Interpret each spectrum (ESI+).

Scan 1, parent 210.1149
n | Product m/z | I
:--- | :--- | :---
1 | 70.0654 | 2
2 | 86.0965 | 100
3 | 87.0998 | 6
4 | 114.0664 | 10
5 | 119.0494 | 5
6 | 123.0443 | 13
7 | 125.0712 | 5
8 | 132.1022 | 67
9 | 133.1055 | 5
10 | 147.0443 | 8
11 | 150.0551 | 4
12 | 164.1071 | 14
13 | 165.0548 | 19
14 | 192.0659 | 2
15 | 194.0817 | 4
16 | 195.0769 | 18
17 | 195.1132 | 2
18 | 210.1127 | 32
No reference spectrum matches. No confident formula. Small ions: 132.1022 C6H14NO2+, 86.0965 C5H12N+. Often a marker: 86.0965 (leucine or isoleucine immonium); isomers are possible. Eluted at 0.4 min.

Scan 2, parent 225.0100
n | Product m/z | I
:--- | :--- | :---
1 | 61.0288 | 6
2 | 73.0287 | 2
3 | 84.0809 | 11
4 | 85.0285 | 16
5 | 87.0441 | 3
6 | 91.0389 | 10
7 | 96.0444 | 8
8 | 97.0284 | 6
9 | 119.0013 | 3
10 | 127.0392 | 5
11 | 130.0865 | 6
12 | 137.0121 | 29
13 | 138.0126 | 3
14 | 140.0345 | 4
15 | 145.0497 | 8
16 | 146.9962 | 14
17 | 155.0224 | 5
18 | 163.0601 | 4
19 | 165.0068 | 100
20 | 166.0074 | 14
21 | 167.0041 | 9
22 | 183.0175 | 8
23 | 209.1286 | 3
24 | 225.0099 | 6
C7H10KN2O2S+; most likely C7H10N2O2S as [M+K]+. No structure assigned. A better scan would help confirm this. Estimated probability 0.92. Eluted at 0.3 min.
Ranked candidates for C7H10N2O2S [M+K]+: 30% Mafenide, NCc1ccc(S(N)(=O)=O)cc1; 3% 5-ethyl-5-methyl-2-sulfanylidene-1,3-diazinane-4,6-dione, CCC1(C)C(=O)NC(=S)NC1=O; 67% other
Peak assignments: 61.0288 C2H5O2+; 84.0809 C5H10N+; 85.0285 C4H5O2+; 96.0444 C5H6NO+; 97.0284 C5H5O2+; 137.0121 C4H6KN2O+ (C3H4OS lost); 146.9962 C5H4KN2O+ (C2H6OS lost); 155.0224 C4H8KN2O2+ (C3H2S lost); 165.0068 C5H6KN2O2+ (C2H4S lost); 167.0041 C5H8KN2S+ (C2H2O2 lost); 225.0099 precursor

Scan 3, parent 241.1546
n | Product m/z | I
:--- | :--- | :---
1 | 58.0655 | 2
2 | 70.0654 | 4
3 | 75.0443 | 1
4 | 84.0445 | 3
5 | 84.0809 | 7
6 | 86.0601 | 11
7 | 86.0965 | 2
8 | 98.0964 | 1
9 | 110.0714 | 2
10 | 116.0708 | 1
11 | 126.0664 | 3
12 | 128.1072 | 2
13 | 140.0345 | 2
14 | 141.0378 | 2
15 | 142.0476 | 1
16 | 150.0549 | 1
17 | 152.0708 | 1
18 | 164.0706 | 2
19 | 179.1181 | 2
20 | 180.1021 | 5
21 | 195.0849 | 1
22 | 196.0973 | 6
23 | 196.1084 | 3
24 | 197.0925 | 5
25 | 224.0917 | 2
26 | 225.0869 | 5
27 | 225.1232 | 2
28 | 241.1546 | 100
Tentative composition C12H21N2O3+. Estimated probability 0.52. Eluted at 0.3 min.
Ranked candidates: 24% Ethamivan, CCN(CC)C(=O)c1ccc(O)c(OC)c1 as [M+NH4]+; 7% N,N-dimethyl-prolyl-proline, C[N+]1(C)CCCC1C(=O)N1CCCC1C(=O)O as [M]+; 69% other
Peak assignments: 58.0655 C3H8N+; 70.0654 C4H8N+; 75.0443 C3H7O2+; 84.0445 C4H6NO+; 84.0809 C5H10N+; 86.0601 C4H8NO+; 86.0965 C5H12N+; 98.0964 C6H12N+; 116.0708 C5H10NO2+; 128.1072 C7H14NO+; 140.0345 C6H6NO3+; 152.0708 C8H10NO2+ (C4H11NO lost); 164.0706 C9H10NO2+ (C3H11NO lost); 179.1181 C10H15N2O+ (C2H6O2 lost); 180.1021 C10H14NO2+ (C2H7NO lost); 196.0973 C10H14NO3+ (C2H7N lost); 197.0925 C9H13N2O3+ (C3H8 lost); 225.1232 C11H17N2O3+ (CH4 lost); 241.1546 precursor

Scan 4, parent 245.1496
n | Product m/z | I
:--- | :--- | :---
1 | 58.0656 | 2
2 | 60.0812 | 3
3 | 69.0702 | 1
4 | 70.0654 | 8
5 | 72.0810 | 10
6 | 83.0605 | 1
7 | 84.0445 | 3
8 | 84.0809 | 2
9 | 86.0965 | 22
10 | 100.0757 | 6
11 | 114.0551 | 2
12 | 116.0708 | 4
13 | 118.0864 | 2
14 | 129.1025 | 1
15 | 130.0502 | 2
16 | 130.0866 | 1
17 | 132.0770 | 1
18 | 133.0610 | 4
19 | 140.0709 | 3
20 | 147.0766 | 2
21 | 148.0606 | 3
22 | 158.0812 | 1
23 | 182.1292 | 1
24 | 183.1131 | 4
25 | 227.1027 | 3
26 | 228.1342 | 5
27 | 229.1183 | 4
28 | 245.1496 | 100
C11H21N2O4+; most likely C11H20N2O4 as [M+H]+. No structure assigned. Class: Carboxylic acids and derivatives. Estimated probability 0.75. Eluted at 0.3 min.
Peak assignments: 58.0656 C3H8N+; 60.0812 C3H10N+; 70.0654 C4H8N+; 72.0810 C4H10N+; 83.0605 C4H7N2+; 84.0445 C4H6NO+; 84.0809 C5H10N+; 86.0965 C5H12N+; 100.0757 C5H10NO+; 114.0551 C5H8NO2+; 116.0708 C5H10NO2+; 118.0864 C5H12NO2+; 129.1025 C6H13N2O+; 130.0502 C5H8NO3+; 130.0866 C6H12NO2+; 133.0610 C4H9N2O3+; 140.0709 C7H10NO2+; 147.0766 C5H11N2O3+ (C6H10O lost); 148.0606 C5H10NO4+ (C6H11N lost); 158.0812 C7H12NO3+ (C4H9NO lost); 183.1131 C9H15N2O2+ (C2H6O2 lost); 229.1183 C10H17N2O4+ (CH4 lost); 245.1496 precursor

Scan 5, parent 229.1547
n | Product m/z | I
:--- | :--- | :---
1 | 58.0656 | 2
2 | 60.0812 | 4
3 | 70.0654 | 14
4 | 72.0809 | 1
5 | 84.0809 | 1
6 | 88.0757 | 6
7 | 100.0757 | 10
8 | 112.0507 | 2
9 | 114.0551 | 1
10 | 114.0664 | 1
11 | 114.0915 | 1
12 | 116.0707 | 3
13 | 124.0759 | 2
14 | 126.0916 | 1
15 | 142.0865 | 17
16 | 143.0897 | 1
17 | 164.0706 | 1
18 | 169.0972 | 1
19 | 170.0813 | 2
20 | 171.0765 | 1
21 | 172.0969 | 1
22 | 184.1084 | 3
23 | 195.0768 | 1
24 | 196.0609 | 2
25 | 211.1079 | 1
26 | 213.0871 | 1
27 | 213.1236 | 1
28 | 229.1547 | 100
[M]+ of C11H21N2O3; best candidate, uncertain: Tmap, CC(C(=O)N1CCCC1C(=O)[O-])[N+](C)(C)C. Estimated probability 0.66. Eluted at 0.3 min.
Ranked candidates for C11H20N2O3 [M]+: 66% Tmap, CC(C(=O)N1CCCC1C(=O)[O-])[N+](C)(C)C; 34% other
Peak assignments: 58.0656 C3H8N+; 60.0812 C3H10N+; 70.0654 C4H8N+; 72.0809 C4H10N+; 84.0809 C5H10N+; 88.0757 C4H10NO+; 100.0757 C5H10NO+; 114.0551 C5H8NO2+; 114.0915 C6H12NO+; 116.0707 C5H10NO2+; 124.0759 C7H10NO+; 142.0865 C7H12NO2+ (C4H9NO lost); 169.0972 C8H13N2O2+ (C3H8O lost); 170.0813 C8H12NO3+ (C3H9N lost); 171.0765 C7H11N2O3+ (C4H10 lost); 172.0969 C8H14NO3+ (C3H7N lost); 213.1236 C10H17N2O3+ (CH4 lost); 229.1547 precursor

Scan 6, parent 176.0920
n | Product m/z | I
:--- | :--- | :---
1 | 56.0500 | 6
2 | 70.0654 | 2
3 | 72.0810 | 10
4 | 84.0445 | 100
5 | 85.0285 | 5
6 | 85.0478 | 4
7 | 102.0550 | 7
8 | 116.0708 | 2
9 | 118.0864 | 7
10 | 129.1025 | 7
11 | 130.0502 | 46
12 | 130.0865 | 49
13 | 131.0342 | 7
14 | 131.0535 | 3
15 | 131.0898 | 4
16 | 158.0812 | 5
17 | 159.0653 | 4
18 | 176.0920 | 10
[M+H]+ of C7H13NO4, probably Poly(gamma-ethyl L-glutamate), CCOC(=O)CCC(N)C(=O)O. Class: Carboxylic acids and derivatives. Estimated probability 0.76. Eluted at 0.3 min.
Ranked candidates for C7H13NO4 [M+H]+: 76% Poly(gamma-ethyl L-glutamate), CCOC(=O)CCC(N)C(=O)O; 24% other
Peak assignments: 56.0500 C3H6N+; 72.0810 C4H10N+; 84.0445 C4H6NO+ (C3H8O3 lost); 85.0285 C4H5O2+ (C3H9NO2 lost); 102.0550 C4H8NO2+ from *CCC(N)C(=O)O; 118.0864 C5H12NO2+ (C2H2O2 lost); 130.0502 C5H8NO3+ (C2H6O lost); 130.0865 C6H12NO2+ (CH2O2 lost); 131.0342 C5H7O4+ (C2H7N lost); 158.0812 C7H12NO3+ (H2O lost); 159.0653 C7H11O4+ (NH3 lost); 176.0920 precursor

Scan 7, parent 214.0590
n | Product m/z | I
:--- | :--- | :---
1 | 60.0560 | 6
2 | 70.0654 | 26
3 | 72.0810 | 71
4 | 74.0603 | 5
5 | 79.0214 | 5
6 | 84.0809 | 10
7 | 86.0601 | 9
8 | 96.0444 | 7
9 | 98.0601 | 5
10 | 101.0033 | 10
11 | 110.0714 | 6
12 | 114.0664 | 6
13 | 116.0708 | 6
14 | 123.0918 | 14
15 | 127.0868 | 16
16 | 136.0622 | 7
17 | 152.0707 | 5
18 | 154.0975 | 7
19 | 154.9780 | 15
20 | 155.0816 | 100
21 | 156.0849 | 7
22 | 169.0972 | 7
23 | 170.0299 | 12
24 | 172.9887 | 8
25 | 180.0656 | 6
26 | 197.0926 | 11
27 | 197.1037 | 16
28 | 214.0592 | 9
Tentative composition C6H13KN3O3+. A better scan would help confirm this. Eluted at 0.3 min.

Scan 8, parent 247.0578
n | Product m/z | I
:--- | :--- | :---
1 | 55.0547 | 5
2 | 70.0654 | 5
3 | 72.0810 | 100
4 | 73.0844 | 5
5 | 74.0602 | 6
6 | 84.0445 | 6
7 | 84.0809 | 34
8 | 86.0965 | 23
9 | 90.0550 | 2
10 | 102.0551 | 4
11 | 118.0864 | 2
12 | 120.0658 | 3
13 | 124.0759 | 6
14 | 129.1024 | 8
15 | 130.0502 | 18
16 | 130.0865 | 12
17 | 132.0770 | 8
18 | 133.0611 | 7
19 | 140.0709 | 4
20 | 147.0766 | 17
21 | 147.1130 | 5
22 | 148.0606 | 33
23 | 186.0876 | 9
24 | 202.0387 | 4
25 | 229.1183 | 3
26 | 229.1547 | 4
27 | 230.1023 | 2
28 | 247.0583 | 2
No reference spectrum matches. No confident formula. Small ions: 148.0606 C5H10NO4+, 130.0865 C6H12NO2+, 130.0502 C5H8NO3+, 86.0965 C5H12N+, 84.0809 C5H10N+, 84.0445 C4H6NO+, 74.0602 C3H8NO+, 72.0810 C4H10N+, 70.0654 C4H8N+. Often a marker: 86.0965 (leucine or isoleucine immonium), 84.0809 (lysine or pipecolate immonium); isomers are possible. Eluted at 0.3 min.
